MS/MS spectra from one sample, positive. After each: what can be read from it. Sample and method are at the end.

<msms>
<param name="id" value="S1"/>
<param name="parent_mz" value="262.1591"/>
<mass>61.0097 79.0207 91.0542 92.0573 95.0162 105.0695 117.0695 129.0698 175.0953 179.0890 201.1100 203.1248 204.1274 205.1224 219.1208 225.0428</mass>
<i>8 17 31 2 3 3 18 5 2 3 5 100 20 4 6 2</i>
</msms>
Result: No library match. No formula scored well. By mass alone: 129.0698 C10H9+, 117.0695 C9H9+, 91.0542 C7H7+. Possible markers: 91.0542 (benzyl or tropylium). Elutes at 457 s.

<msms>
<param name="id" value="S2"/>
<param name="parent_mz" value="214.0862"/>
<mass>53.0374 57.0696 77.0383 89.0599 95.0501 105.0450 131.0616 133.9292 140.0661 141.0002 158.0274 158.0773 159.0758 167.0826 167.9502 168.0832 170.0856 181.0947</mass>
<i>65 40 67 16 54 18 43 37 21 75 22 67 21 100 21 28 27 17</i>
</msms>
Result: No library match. No formula scored well. By mass alone: 89.0599 C4H9O2+, 77.0383 C6H5+, 57.0696 C4H9+. Possible markers: 89.0599 (polyethylene glycol unit). Elutes at 474 s.

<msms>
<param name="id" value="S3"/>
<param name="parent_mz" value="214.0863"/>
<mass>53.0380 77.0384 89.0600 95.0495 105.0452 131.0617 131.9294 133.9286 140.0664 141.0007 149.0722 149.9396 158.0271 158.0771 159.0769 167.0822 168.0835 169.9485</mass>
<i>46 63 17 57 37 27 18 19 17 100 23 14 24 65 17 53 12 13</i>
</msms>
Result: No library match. No formula scored well. By mass alone: 95.0495 C6H7O+, 89.0600 C4H9O2+, 77.0384 C6H5+, 53.0380 C4H5+. Possible markers: 89.0600 (polyethylene glycol unit). Elutes at 477 s.

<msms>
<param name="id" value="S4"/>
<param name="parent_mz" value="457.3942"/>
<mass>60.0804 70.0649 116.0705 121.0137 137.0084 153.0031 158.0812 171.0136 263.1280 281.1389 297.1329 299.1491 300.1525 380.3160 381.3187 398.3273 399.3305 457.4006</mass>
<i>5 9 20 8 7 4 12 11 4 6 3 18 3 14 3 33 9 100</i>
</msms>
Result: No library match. No formula scored well. By mass alone: 158.0812 C7H12NO3+, 116.0705 C5H10NO2+, 70.0649 C4H8N+, 60.0804 C3H10N+. Possible markers: 70.0649 (proline immonium). Elutes at 497 s.

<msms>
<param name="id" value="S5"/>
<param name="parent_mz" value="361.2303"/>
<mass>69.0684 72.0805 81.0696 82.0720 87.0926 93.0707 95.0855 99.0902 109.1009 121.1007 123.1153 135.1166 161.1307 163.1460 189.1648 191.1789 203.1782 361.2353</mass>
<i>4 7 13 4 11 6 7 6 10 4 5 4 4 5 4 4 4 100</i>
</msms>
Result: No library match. No formula scored well. By mass alone: 135.1166 C10H15+, 121.1007 C9H13+, 109.1009 C8H13+, 95.0855 C7H11+, 93.0707 C7H9+, 81.0696 C6H9+, 72.0805 C4H10N+. Elutes at 513 s.

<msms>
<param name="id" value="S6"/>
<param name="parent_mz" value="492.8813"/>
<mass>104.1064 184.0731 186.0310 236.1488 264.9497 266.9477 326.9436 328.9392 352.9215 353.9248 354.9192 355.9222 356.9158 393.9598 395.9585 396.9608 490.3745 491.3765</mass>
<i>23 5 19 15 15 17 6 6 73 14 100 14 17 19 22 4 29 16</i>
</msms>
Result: Reads as inorganic or metal-containing ion. Confidence 0.80. Elutes at 515 s.

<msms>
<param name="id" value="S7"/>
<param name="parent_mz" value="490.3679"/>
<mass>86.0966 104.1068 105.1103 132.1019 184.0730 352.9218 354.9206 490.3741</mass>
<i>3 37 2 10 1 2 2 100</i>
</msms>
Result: Likely LDGCC 16:0, CCCCCCCCCCCCCCCC(=O)OCC(O)COC(OCC[N+](C)(C)C)C(=O)[O-] or a close isomer (C26H51NO7, [M+H]+). Confidence 0.82. Elutes at 524 s.
Chance of each structure for C26H51NO7 [M+H]+: LDGCC 16:0, CCCCCCCCCCCCCCCC(=O)OCC(O)COC(OCC[N+](C)(C)C)C(=O)[O-] 0.82 | something else 0.18
Assigned peaks: 490.3741 = precursor | 132.1019 = C6H14NO2+ | 104.1068 = C5H14NO+ | 86.0966 = C5H12N+

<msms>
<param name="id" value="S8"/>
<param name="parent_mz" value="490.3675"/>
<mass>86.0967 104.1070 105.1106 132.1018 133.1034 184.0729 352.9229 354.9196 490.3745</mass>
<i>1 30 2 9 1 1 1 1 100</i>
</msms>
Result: Likely LDGCC 16:0, CCCCCCCCCCCCCCCC(=O)OCC(O)COC(OCC[N+](C)(C)C)C(=O)[O-] or a close isomer (C26H51NO7, [M+H]+). Confidence 0.83. Elutes at 526 s.
Chance of each structure for C26H51NO7 [M+H]+: LDGCC 16:0, CCCCCCCCCCCCCCCC(=O)OCC(O)COC(OCC[N+](C)(C)C)C(=O)[O-] 0.83 | something else 0.17
Assigned peaks: 490.3745 = precursor | 132.1018 = C6H14NO2+ | 104.1070 = C5H14NO+ | 86.0967 = C5H12N+

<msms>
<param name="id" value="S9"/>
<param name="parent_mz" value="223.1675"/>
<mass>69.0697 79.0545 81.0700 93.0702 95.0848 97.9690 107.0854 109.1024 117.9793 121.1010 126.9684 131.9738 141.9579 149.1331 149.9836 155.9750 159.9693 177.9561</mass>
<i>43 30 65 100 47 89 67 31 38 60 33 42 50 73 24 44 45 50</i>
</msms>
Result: Ion formula probably C14H23O2+. This spectrum alone may not be enough to confirm it. Much of the strong signal is not assigned to this ion. Elutes at 557 s.

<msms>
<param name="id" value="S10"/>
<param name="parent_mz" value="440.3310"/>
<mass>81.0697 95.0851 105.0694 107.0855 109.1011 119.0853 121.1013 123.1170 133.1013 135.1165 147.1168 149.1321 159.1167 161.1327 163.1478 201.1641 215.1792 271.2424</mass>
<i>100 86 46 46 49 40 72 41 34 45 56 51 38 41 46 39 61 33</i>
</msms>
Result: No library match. Candidate ion formulas, none certain: C29H46NS+, score 0.42; C25H46NO5+, score 0.20. By mass alone: 163.1478 C12H19+, 161.1327 C12H17+, 159.1167 C12H15+, 149.1321 C11H17+, 147.1168 C11H15+, 135.1165 C10H15+, 133.1013 C10H13+, 123.1170 C9H15+, 121.1013 C9H13+, 119.0853 C9H11+, 109.1011 C8H13+, 107.0855 C8H11+, 105.0694 C8H9+, 95.0851 C7H11+, 81.0697 C6H9+. Elutes at 571 s.

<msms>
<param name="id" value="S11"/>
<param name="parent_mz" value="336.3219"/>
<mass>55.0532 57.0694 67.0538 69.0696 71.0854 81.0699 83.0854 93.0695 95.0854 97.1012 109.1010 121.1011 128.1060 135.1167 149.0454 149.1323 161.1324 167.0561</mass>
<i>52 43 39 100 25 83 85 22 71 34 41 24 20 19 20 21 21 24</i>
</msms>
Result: A weak lead: FA 22:2 amide, C22H41NO, [M+H]+. Confidence 0.90. Elutes at 594 s.
Assigned peaks: 161.1324 = C12H17+ | 149.1323 = C11H17+ | 135.1167 = C10H15+ | 128.1060 = C7H14NO+ | 121.1011 = C9H13+ | 109.1010 = C8H13+ | 97.1012 = C7H13+ | 95.0854 = C7H11+ | 93.0695 = C7H9+ | 83.0854 = C6H11+ | 81.0699 = C6H9+ | 71.0854 = C5H11+ | 69.0696 = C5H9+ | 67.0538 = C5H7+ | 57.0694 = C4H9+ | 55.0532 = C4H7+

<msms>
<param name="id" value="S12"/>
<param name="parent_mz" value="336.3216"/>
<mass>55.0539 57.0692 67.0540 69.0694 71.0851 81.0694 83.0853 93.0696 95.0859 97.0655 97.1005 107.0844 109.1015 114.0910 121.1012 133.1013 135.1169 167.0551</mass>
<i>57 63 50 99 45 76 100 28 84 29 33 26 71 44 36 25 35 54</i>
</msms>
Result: Ion formula C22H42NO+; adduct and structure open. Confidence 0.97. Elutes at 595 s.
Assigned peaks: 135.1169 = C10H15+ | 133.1013 = C10H13+ | 121.1012 = C9H13+ | 114.0910 = C6H12NO+ | 109.1015 = C8H13+ | 97.1005 = C7H13+ | 97.0655 = C6H9O+ | 95.0859 = C7H11+ | 93.0696 = C7H9+ | 83.0853 = C6H11+ | 81.0694 = C6H9+ | 71.0851 = C5H11+ | 69.0694 = C5H9+ | 67.0540 = C5H7+ | 57.0692 = C4H9+ | 55.0539 = C4H7+

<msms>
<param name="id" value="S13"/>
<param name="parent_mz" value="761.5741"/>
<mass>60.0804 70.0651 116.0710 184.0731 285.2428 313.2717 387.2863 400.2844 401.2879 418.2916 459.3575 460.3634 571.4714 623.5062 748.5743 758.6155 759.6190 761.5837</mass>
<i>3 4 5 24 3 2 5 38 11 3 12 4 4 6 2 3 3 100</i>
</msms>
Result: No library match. No formula scored well. By mass alone: 116.0710 C5H10NO2+, 70.0651 C4H8N+, 60.0804 C3H10N+. Elutes at 603 s.

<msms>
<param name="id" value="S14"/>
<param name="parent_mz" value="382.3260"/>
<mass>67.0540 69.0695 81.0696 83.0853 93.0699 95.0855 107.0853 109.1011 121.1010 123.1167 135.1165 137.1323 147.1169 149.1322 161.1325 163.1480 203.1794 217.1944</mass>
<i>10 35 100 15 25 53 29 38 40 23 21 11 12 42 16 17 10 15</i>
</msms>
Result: Likely formula C23H40O3 ([M+NH4]+, ion C23H44NO3+). Confidence 0.86. Elutes at 609 s.
Assigned peaks: 203.1794 = C15H23+ | 163.1480 = C12H19+ | 161.1325 = C12H17+ | 149.1322 = C11H17+ | 147.1169 = C11H15+ | 137.1323 = C10H17+ | 135.1165 = C10H15+ | 123.1167 = C9H15+ | 121.1010 = C9H13+ | 109.1011 = C8H13+ | 107.0853 = C8H11+ | 95.0855 = C7H11+ | 93.0699 = C7H9+ | 83.0853 = C6H11+ | 81.0696 = C6H9+ | 69.0695 = C5H9+ | 67.0540 = C5H7+

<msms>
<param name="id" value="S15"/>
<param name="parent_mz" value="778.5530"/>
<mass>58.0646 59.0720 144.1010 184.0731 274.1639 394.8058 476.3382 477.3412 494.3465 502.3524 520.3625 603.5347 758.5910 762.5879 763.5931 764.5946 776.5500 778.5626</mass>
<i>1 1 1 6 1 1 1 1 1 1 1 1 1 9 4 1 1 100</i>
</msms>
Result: Ion formula probably C41H81NO10P+. A better scan would help confirm this. Elutes at 616 s.

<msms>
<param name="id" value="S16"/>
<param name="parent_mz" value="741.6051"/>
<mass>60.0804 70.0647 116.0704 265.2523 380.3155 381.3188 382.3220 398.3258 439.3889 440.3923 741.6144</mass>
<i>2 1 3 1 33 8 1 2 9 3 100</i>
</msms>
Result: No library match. No formula scored well. By mass alone: 116.0704 C5H10NO2+, 60.0804 C3H10N+. Elutes at 628 s.

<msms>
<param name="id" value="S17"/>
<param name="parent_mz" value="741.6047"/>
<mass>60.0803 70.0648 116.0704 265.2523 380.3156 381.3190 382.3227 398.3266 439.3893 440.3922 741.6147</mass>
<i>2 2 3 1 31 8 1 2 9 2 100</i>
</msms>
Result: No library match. No formula scored well. By mass alone: 116.0704 C5H10NO2+, 70.0648 C4H8N+, 60.0803 C3H10N+. Elutes at 632 s.

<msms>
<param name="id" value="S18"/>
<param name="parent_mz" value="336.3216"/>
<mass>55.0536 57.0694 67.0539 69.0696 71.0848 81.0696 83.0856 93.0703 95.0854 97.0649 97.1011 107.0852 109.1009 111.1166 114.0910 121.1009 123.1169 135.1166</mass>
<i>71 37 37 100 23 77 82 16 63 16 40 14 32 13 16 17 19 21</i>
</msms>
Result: A weak lead: FA 22:2 amide, C22H41NO, [M+H]+. Confidence 0.91. Elutes at 653 s.
Assigned peaks: 135.1166 = C10H15+ | 123.1169 = C9H15+ | 121.1009 = C9H13+ | 114.0910 = C6H12NO+ | 111.1166 = C8H15+ | 109.1009 = C8H13+ | 107.0852 = C8H11+ | 97.1011 = C7H13+ | 97.0649 = C6H9O+ | 95.0854 = C7H11+ | 93.0703 = C7H9+ | 83.0856 = C6H11+ | 81.0696 = C6H9+ | 71.0848 = C5H11+ | 69.0696 = C5H9+ | 67.0539 = C5H7+ | 57.0694 = C4H9+ | 55.0536 = C4H7+

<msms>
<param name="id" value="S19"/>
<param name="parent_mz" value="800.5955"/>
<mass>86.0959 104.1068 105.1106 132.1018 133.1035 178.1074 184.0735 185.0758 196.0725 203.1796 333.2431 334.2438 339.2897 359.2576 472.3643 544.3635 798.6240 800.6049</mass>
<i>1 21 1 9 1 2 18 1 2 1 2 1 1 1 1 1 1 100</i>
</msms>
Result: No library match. No formula scored well. By mass alone: 104.1068 C5H14NO+, 86.0959 C5H12N+. Possible markers: 104.1068 (choline). Elutes at 654 s.

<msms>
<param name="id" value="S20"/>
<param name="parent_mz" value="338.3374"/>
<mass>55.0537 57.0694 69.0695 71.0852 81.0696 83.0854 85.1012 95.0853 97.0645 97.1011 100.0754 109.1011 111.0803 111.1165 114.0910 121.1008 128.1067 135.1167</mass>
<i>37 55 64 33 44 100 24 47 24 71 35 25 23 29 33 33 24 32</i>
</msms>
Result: Ion formula probably C22H44NO+. Confidence 0.80. Elutes at 666 s.
Assigned peaks: 135.1167 = C10H15+ | 128.1067 = C7H14NO+ | 121.1008 = C9H13+ | 114.0910 = C6H12NO+ | 111.1165 = C8H15+ | 111.0803 = C7H11O+ | 109.1011 = C8H13+ | 100.0754 = C5H10NO+ | 97.1011 = C7H13+ | 97.0645 = C6H9O+ | 95.0853 = C7H11+ | 85.1012 = C6H13+ | 83.0854 = C6H11+ | 81.0696 = C6H9+ | 71.0852 = C5H11+ | 69.0695 = C5H9+ | 57.0694 = C4H9+ | 55.0537 = C4H7+

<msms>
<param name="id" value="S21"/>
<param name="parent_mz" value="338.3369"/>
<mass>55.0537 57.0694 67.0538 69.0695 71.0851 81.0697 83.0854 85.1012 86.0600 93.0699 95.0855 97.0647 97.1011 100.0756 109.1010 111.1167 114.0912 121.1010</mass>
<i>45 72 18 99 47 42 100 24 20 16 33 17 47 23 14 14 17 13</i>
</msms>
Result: A weak lead: FA 22:1 amide, C22H43NO, [M+H]+. Confidence 0.51. Elutes at 671 s.
Assigned peaks: 121.1010 = C9H13+ | 114.0912 = C6H12NO+ | 111.1167 = C8H15+ | 109.1010 = C8H13+ | 100.0756 = C5H10NO+ | 97.1011 = C7H13+ | 97.0647 = C6H9O+ | 95.0855 = C7H11+ | 93.0699 = C7H9+ | 86.0600 = C4H8NO+ | 85.1012 = C6H13+ | 83.0854 = C6H11+ | 81.0697 = C6H9+ | 71.0851 = C5H11+ | 69.0695 = C5H9+ | 67.0538 = C5H7+ | 57.0694 = C4H9+ | 55.0537 = C4H7+

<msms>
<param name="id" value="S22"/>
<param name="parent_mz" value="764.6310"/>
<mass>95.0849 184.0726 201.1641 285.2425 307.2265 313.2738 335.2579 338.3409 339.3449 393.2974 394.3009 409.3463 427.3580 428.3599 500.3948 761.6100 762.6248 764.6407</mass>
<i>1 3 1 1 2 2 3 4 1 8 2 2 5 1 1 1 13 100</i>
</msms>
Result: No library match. No formula scored well. By mass alone: 95.0849 C7H11+. Elutes at 675 s.

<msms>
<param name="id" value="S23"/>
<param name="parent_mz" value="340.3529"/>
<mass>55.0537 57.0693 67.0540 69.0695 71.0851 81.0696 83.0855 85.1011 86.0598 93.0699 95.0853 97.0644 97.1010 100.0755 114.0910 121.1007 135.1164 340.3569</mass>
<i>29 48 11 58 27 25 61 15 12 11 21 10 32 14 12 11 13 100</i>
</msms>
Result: Ion formula probably C22H46NO+. Confidence 0.69. Elutes at 687 s.
Chance of each structure for C22H45NO [M+H]+: Docosanamide, CCCCCCCCCCCCCCCCCCCCCC(N)=O 0.15 | something else 0.85
Assigned peaks: 340.3569 = precursor | 135.1164 = C10H15+ | 121.1007 = C9H13+ | 114.0910 = C6H12NO+ | 100.0755 = C5H10NO+ | 97.1010 = C7H13+ | 97.0644 = C6H9O+ | 95.0853 = C7H11+ | 93.0699 = C7H9+ | 86.0598 = C4H8NO+ | 85.1011 = C6H13+ | 83.0855 = C6H11+ | 81.0696 = C6H9+ | 71.0851 = C5H11+ | 69.0695 = C5H9+ | 67.0540 = C5H7+ | 57.0693 = C4H9+ | 55.0537 = C4H7+

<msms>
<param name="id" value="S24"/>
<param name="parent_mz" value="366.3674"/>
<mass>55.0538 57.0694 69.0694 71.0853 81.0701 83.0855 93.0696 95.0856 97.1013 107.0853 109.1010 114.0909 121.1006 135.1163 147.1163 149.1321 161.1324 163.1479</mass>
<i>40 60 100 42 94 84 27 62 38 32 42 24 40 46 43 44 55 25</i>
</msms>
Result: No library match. No formula scored well. By mass alone: 163.1479 C12H19+, 161.1324 C12H17+, 149.1321 C11H17+, 147.1163 C11H15+, 135.1163 C10H15+, 121.1006 C9H13+, 109.1010 C8H13+, 107.0853 C8H11+, 97.1013 C7H13+, 95.0856 C7H11+, 93.0696 C7H9+, 83.0855 C6H11+, 81.0701 C6H9+, 71.0853 C5H11+, 69.0694 C5H9+, 57.0694 C4H9+, 55.0538 C4H7+. Elutes at 692 s.

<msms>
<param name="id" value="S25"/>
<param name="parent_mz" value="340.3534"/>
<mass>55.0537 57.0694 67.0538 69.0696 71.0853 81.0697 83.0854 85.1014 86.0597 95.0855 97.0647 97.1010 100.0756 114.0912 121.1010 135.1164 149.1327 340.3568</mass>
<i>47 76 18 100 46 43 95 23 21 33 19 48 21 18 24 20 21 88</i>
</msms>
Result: Ion formula probably C22H46NO+. Confidence 0.69. Elutes at 693 s.
Chance of each structure for C22H45NO [M+H]+: Docosanamide, CCCCCCCCCCCCCCCCCCCCCC(N)=O 0.15 | something else 0.85
Assigned peaks: 340.3568 = precursor | 149.1327 = C11H17+ | 135.1164 = C10H15+ | 121.1010 = C9H13+ | 114.0912 = C6H12NO+ | 100.0756 = C5H10NO+ | 97.1010 = C7H13+ | 97.0647 = C6H9O+ | 95.0855 = C7H11+ | 86.0597 = C4H8NO+ | 85.1014 = C6H13+ | 83.0854 = C6H11+ | 81.0697 = C6H9+ | 71.0853 = C5H11+ | 69.0696 = C5H9+ | 67.0538 = C5H7+ | 57.0694 = C4H9+ | 55.0537 = C4H7+

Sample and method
Organism or sample type: Taonia atomaria
Mass spectrometer: LCMS q-Tof
Preparation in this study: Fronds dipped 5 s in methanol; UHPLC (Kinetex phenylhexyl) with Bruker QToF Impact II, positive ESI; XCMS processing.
Sample metadata: material: algal surface extract; extract: methanol, 5 s dip
Dataset: Taonia atomaria surface metabolome 2017 monitoring
